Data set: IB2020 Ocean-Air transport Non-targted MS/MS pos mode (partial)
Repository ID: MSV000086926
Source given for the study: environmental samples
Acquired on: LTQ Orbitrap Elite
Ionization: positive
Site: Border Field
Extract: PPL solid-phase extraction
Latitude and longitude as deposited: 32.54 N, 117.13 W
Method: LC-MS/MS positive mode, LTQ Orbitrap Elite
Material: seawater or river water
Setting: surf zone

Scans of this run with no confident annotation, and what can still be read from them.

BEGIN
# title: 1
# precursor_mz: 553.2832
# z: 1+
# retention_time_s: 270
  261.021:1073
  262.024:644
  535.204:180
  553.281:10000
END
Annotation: Tentatively COC(=O)COCCOCCOCCOCCOCCOCCOCCOCCOCCOCCO (C23H46O13, [M+Na]+). Another ion of the same compound would help confirm this. Estimated probability 0.69.

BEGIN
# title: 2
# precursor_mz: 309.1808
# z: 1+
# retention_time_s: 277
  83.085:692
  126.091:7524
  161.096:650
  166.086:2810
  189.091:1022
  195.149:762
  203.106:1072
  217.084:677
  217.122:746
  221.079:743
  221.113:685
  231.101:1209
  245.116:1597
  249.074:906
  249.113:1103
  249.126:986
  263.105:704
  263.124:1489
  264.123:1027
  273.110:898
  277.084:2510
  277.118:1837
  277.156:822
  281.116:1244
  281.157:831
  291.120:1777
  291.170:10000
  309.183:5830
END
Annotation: Ranked ion formulas (unconfirmed): C16H25N2O4+ (49% of fragment height). The first would be C16H24N2O4 as [M+H]+. Assuming C16H25N2O4+: main product ions: 291.170 C16H23N2O3+, 245.116 C15H17O3+, 231.101 C14H15O3+, 221.079 C12H13O4+, 217.122 C14H17O2+, 203.106 C13H15O2+, 195.149 C11H19N2O+, 189.091 C12H13O2+, 166.086 C9H12NO2+, 161.096 C11H13O+, 126.091 C7H12NO+, 83.085 C6H11+. Precursor loses H2O to 291.170, C2H7N to 264.123.

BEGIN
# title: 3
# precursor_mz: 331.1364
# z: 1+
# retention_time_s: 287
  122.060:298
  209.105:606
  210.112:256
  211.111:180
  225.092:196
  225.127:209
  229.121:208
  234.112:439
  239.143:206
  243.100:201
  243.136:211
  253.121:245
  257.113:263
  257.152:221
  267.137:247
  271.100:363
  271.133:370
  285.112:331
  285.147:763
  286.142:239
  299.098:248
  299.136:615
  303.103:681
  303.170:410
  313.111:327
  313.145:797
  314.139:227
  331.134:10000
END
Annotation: Probably not a sample metabolite as such: calcium adduct ion, CaC13H27N2O3S+. Estimated probability 0.54.

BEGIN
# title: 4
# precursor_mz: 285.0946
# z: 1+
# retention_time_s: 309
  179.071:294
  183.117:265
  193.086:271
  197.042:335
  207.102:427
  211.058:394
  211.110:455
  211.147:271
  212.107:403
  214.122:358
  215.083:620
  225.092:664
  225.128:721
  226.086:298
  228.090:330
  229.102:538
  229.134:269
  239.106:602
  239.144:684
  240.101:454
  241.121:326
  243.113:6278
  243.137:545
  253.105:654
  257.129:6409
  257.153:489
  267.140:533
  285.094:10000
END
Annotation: Probably not a sample metabolite as such: calcium adduct ion, CaC11H21N2O2S+. Estimated probability 0.52.

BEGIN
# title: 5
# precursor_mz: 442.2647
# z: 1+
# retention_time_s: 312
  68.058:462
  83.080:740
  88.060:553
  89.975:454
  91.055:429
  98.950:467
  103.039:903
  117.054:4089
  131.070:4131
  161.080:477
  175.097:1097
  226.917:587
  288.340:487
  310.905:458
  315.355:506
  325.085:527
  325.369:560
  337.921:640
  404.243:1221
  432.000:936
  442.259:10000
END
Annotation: Ranked ion formulas (unconfirmed): C19H40NO10+ (31% of fragment height). Fragments with one fitting formula: 131.070 C6H11O3+, 117.054 C5H9O3+, 103.039 C4H7O3+.

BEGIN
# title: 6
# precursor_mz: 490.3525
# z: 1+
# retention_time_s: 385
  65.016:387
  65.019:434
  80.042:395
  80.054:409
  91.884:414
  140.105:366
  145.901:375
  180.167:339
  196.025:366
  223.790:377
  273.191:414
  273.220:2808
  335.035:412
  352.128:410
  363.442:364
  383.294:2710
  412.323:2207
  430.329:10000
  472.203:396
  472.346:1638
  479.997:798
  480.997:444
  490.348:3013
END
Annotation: Tentative composition C29H48NO5+. The call may need more than this one scan. Estimated probability 0.74.
Peak formulas, by exact mass: 273.220 = C19H29O+; 383.294 = C26H39O2+ (loss of C3H9NO3); 430.329 = C27H44NO3+ (loss of C2H4O2); 490.348 = C29H48NO5+ precursor
Chance of each structure for C29H47NO5 [M+H]+: CC(=O)OC1CC(CO)CNC12OC1CC3C4CCC5CC(O)CCC5(C)C4CCC3(C)C1C2C (in silico), p=0.11; other, p=0.89

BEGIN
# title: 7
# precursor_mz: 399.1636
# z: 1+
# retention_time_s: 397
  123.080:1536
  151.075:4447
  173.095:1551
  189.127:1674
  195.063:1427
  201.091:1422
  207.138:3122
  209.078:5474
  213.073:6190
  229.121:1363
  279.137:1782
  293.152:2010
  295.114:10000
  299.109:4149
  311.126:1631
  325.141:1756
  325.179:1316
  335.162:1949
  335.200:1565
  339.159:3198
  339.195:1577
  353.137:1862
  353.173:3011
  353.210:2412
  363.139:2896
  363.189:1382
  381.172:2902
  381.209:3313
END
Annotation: Fragments with one fitting formula: 151.075 C9H11O2+, 123.080 C8H11O+.

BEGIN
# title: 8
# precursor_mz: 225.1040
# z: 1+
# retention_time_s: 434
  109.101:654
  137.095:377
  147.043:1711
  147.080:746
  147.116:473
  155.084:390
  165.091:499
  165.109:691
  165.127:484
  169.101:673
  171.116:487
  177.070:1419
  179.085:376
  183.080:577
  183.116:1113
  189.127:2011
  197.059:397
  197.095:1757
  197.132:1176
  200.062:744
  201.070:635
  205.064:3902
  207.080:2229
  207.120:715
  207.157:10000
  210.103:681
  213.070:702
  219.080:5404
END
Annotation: Precursor loses HCl to 189.127. Fragments with one fitting formula: 169.101 C13H13+, 109.101 C8H13+.

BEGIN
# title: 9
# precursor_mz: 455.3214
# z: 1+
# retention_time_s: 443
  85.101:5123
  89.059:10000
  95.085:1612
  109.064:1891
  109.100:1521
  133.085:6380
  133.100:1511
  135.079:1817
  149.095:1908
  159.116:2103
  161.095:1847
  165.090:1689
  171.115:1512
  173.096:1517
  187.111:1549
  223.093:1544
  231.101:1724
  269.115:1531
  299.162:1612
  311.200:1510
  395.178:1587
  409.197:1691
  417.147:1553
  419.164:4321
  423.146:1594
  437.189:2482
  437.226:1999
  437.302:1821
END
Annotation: Tentative composition C22H47O9+. Estimated probability 0.57.
Peak formulas, by exact mass: 85.101 = C6H13+; 89.059 = C4H9O2+; 95.085 = C7H11+; 109.064 = C7H9O+; 109.100 = C8H13+; 133.085 = C6H13O3+; 133.100 = C10H13+; 135.079 = C9H11O+; 149.095 = C10H13O+; 159.116 = C12H15+; 161.095 = C11H13O+; 165.090 = C10H13O2+; 171.115 = C13H15+; 173.096 = C12H13O+; 187.111 = C13H15O+

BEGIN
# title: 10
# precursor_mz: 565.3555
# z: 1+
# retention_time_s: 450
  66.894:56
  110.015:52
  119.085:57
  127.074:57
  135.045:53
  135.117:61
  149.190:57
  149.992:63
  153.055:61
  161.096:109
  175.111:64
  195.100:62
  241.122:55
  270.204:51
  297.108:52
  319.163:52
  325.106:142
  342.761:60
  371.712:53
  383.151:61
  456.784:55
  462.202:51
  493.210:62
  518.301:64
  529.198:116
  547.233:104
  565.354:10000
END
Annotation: Composition C26H54NaO11+; not identified further. Another ion of the same compound would help confirm this.

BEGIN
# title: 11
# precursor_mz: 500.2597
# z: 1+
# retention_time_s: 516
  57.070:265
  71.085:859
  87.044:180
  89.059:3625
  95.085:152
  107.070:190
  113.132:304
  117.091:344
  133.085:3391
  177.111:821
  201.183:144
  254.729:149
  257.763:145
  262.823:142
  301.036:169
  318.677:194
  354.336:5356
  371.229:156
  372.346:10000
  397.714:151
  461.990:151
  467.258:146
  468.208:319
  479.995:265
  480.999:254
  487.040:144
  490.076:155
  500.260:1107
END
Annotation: Fragments with one fitting formula: 133.085 C6H13O3+, 89.059 C4H9O2+, 71.085 C5H11+. Often a marker: 133.085 (polyethylene glycol unit), 89.059 (polyethylene glycol unit); isomers are possible.

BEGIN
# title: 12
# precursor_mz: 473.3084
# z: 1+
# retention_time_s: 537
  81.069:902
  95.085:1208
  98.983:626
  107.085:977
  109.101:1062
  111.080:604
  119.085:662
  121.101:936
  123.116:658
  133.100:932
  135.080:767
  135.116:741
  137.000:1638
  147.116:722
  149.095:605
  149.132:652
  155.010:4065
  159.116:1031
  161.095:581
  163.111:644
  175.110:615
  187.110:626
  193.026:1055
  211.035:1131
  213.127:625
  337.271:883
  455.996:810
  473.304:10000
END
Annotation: Ranked ion formulas (unconfirmed): C23H46NaO8+ (90% of fragment height). Fragments with one fitting formula: 163.111 C11H15O+, 159.116 C12H15+, 149.132 C11H17+, 149.095 C10H13O+, 147.116 C11H15+, 135.116 C10H15+, 135.080 C9H11O+, 133.100 C10H13+, 123.116 C9H15+, 121.101 C9H13+, 119.085 C9H11+, 111.080 C7H11O+, 109.101 C8H13+, 107.085 C8H11+, 95.085 C7H11+, 81.069 C6H9+.

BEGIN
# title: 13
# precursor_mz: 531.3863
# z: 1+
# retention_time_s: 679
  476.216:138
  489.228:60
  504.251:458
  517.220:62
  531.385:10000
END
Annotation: Composition C27H56NaO8+; not identified further. Another ion of the same compound would help confirm this.

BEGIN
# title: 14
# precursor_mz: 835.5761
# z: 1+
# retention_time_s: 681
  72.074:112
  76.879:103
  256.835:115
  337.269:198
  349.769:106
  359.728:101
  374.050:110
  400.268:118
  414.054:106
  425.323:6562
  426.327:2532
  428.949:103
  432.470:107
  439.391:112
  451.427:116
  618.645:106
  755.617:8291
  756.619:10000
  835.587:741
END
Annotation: Tentative composition C42H84NaO14+. Another ion of the same compound would help confirm this. Much of the strong signal is not assigned to this ion.

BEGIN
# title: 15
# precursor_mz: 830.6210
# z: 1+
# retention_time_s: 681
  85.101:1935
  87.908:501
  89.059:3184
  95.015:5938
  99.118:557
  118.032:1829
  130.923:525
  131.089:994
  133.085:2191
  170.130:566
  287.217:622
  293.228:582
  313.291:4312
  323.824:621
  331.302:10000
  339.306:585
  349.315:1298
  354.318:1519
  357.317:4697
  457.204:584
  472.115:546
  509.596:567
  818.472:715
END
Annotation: Tentative composition C42H88NO14+. A better scan would help confirm this.

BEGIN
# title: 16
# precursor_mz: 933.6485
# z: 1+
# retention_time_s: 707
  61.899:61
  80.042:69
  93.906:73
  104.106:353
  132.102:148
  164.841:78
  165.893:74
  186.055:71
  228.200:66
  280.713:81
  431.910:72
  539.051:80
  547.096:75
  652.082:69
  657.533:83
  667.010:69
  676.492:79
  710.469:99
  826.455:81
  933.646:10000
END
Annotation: Fragments with one fitting formula: 132.102 C6H14NO2+, 104.106 C5H14NO+. Often a marker: 104.106 (choline); isomers are possible.

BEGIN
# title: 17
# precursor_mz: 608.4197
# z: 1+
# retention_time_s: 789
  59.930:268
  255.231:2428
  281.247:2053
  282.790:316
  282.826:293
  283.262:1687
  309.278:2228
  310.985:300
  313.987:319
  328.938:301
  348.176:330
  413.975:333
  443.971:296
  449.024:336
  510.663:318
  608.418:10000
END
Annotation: Ranked ion formulas (unconfirmed): C31H64NO6P2+ (63% of fragment height). The first would be C31H63NO6P2 as [M+H]+. Assuming C31H64NO6P2+: assigned ions: 309.278 C20H37O2+, 283.262 C18H35O2+, 281.247 C18H33O2+, 255.231 C16H31O2+.
